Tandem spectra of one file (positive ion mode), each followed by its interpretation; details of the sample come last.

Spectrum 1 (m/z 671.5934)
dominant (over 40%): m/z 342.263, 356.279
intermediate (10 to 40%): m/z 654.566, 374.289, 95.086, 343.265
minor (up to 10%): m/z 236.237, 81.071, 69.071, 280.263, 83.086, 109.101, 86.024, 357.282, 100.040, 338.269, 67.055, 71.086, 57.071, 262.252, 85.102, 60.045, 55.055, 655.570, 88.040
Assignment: Fragments with one fitting formula: 109.101 C8H13+, 95.086 C7H11+, 86.024 C3H4NO2+, 83.086 C6H11+. Formula: undetermined. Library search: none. It comes off at 15.7 min.

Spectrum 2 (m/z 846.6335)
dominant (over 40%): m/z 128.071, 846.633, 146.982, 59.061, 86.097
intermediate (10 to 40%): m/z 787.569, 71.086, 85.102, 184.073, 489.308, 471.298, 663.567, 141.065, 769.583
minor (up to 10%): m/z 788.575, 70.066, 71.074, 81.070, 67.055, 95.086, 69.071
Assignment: Best ion formula, uncertain: C48H90NNaO7P+. It comes off at 15.7 min.
Peak assignments: m/z 67.055 C5H7+ | m/z 70.066 C4H8N+ | m/z 71.086 C5H11+ | m/z 81.070 C6H9+ | m/z 85.102 C6H13+ | m/z 86.097 C5H12N+ | m/z 95.086 C7H11+ | m/z 128.071 C6H10NO2+ | m/z 146.982 C2H5NaO4P+ | m/z 846.633 C48H90NNaO7P+ precursor

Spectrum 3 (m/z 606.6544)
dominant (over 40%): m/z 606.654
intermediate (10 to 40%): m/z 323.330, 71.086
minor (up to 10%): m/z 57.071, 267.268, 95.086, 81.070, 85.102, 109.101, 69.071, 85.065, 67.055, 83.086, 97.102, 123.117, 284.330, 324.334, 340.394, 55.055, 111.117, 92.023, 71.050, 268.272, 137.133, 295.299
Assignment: Fragments with one fitting formula: 137.133 C10H17+, 123.117 C9H15+, 111.117 C8H15+, 109.101 C8H13+, 97.102 C7H13+, 95.086 C7H11+, 85.102 C6H13+, 85.065 C5H9O+, 83.086 C6H11+, 81.070 C6H9+, 71.086 C5H11+, 71.050 C4H7O+, 67.055 C5H7+. Formula: undetermined. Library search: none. It comes off at 15.7 min.

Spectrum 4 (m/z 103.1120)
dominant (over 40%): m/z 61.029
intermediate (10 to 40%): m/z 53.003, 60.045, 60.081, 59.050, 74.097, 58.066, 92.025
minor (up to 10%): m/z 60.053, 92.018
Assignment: Fragments with one fitting formula: 74.097 C4H12N+, 60.081 C3H10N+. Formula: undetermined. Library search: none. It comes off at 15.8 min.

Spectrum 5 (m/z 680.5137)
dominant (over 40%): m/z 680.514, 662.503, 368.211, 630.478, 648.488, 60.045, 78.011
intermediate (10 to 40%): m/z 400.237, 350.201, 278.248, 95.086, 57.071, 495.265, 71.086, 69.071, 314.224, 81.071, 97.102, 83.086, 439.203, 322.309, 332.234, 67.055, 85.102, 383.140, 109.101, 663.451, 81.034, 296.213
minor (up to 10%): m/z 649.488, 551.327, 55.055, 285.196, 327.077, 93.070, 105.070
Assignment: Precursor loses CH4O to 648.488. Fragments with one fitting formula: 109.101 C8H13+, 105.070 C8H9+, 97.102 C7H13+, 95.086 C7H11+, 93.070 C7H9+, 85.102 C6H13+, 83.086 C6H11+, 81.071 C6H9+, 81.034 C5H5O+, 71.086 C5H11+, 69.071 C5H9+. Formula: undetermined. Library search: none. It comes off at 15.7 min.

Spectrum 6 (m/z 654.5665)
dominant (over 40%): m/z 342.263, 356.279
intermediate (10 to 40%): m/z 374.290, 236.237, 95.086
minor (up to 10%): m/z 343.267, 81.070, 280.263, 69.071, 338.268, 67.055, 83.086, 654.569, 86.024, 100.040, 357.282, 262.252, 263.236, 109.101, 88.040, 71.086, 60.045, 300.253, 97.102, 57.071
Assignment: Best ion formula, uncertain: C39H76NO6+. Another ion of the same compound would help confirm this. It comes off at 15.7 min.

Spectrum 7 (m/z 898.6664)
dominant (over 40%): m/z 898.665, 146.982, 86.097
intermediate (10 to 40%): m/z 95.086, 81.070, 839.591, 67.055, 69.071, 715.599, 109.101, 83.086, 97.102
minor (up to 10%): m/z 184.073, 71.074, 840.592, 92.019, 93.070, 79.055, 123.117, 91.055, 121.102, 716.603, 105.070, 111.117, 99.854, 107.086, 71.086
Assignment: Probably PC O-44:6, C52H94NO7P, as [M+Na]+. Another ion of the same compound would help confirm this. It comes off at 15.7 min.
Peak assignments: m/z 67.055 C5H7+ | m/z 69.071 C5H9+ | m/z 71.086 C5H11+ | m/z 79.055 C6H7+ | m/z 81.070 C6H9+ | m/z 83.086 C6H11+ | m/z 86.097 C5H12N+ | m/z 91.055 C7H7+ | m/z 93.070 C7H9+ | m/z 95.086 C7H11+ | m/z 97.102 C7H13+ | m/z 105.070 C8H9+ | m/z 107.086 C8H11+ | m/z 109.101 C8H13+ | m/z 111.117 C8H15+ | m/z 121.102 C9H13+ | m/z 123.117 C9H15+ | m/z 146.982 C2H5NaO4P+ | m/z 184.073 C9H12O4+• | m/z 715.599 C40H85NaO6P+ | m/z 898.665 C52H94NNaO7P+ precursor

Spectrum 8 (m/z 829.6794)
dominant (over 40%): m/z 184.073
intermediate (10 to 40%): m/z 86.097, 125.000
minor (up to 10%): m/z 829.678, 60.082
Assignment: Best ion formula, uncertain: C47H94N2O7P+. It comes off at 15.7 min.
Peak assignments: m/z 86.097 C5H12N+ | m/z 125.000 C2H6O4P+ | m/z 184.073 C5H15NO4P+ | m/z 829.678 C47H94N2O7P+ precursor

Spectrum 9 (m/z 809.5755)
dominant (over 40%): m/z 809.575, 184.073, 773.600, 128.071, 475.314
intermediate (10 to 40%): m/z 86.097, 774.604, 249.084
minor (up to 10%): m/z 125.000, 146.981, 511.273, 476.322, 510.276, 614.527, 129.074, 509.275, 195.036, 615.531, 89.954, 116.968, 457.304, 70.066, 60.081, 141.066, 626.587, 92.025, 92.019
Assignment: Best ion formula, uncertain: C43H83N2NaO8P+. Another ion of the same compound would help confirm this. It comes off at 15.7 min.
Peak assignments: m/z 60.081 C3H10N+ | m/z 70.066 C4H8N+ | m/z 86.097 C5H12N+ | m/z 128.071 C6H10NO2+ | m/z 509.275 C24H43N2NaO6P+ | m/z 809.575 C43H83N2NaO8P+ precursor

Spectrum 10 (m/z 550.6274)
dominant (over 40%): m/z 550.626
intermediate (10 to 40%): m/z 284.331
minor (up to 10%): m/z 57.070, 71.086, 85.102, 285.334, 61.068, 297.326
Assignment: Fragments with one fitting formula: 85.102 C6H13+, 71.086 C5H11+, 57.070 C4H9+. Formula: undetermined. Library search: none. It comes off at 15.7 min.

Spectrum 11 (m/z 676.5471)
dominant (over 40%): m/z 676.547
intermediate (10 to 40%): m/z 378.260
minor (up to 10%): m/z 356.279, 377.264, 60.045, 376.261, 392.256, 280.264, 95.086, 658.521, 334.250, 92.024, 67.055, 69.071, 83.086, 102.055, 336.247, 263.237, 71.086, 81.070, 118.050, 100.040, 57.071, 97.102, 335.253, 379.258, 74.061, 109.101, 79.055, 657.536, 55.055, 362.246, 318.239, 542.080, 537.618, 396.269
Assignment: Fragments with one fitting formula: 118.050 C4H8NO3+, 109.101 C8H13+, 102.055 C4H8NO2+, 100.040 C4H6NO2+, 97.102 C7H13+, 95.086 C7H11+, 92.024 C4H2N3+, 83.086 C6H11+, 81.070 C6H9+, 79.055 C6H7+, 74.061 C3H8NO+, 71.086 C5H11+. Formula: undetermined. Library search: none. It comes off at 15.8 min.

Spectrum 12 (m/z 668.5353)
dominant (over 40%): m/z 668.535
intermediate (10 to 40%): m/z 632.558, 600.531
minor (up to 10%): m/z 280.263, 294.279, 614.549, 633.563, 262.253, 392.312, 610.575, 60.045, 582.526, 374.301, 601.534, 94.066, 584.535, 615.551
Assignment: Likely inorganic or metal-containing ion. A better scan would help confirm this. It comes off at 15.8 min.

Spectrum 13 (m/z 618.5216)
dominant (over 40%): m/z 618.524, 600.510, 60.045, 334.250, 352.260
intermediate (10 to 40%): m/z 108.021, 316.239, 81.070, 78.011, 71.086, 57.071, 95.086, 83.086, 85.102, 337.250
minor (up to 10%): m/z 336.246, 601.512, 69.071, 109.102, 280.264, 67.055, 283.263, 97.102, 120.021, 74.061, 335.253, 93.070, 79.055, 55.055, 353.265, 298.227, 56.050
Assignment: Fragments with one fitting formula: 109.102 C8H13+, 97.102 C7H13+, 95.086 C7H11+, 93.070 C7H9+, 85.102 C6H13+, 83.086 C6H11+, 81.070 C6H9+, 79.055 C6H7+, 74.061 C3H8NO+, 71.086 C5H11+, 67.055 C5H7+. Formula: undetermined. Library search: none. It comes off at 15.7 min.

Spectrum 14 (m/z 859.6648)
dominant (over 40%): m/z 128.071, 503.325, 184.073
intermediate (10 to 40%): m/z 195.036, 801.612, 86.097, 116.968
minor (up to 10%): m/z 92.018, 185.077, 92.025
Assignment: Fragments with one fitting formula: 128.071 C6H10NO2+, 86.097 C5H12N+. Formula: undetermined. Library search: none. It comes off at 15.7 min.

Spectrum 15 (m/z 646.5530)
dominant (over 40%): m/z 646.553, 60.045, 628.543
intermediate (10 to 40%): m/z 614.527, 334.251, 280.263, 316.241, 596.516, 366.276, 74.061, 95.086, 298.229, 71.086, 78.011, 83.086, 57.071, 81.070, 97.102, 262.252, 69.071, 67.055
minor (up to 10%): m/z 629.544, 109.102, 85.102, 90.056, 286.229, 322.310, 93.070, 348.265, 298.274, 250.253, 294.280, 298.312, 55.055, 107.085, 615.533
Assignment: Precursor loses CH4O to 614.527. Fragments with one fitting formula: 109.102 C8H13+, 107.085 C8H11+, 97.102 C7H13+, 95.086 C7H11+, 93.070 C7H9+, 90.056 C3H8NO2+, 85.102 C6H13+, 83.086 C6H11+, 81.070 C6H9+, 74.061 C3H8NO+. Formula: undetermined. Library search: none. It comes off at 15.8 min.

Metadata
Sample origin: Homo sapiens
Mass spectrometer: Q-Exactive MS
Study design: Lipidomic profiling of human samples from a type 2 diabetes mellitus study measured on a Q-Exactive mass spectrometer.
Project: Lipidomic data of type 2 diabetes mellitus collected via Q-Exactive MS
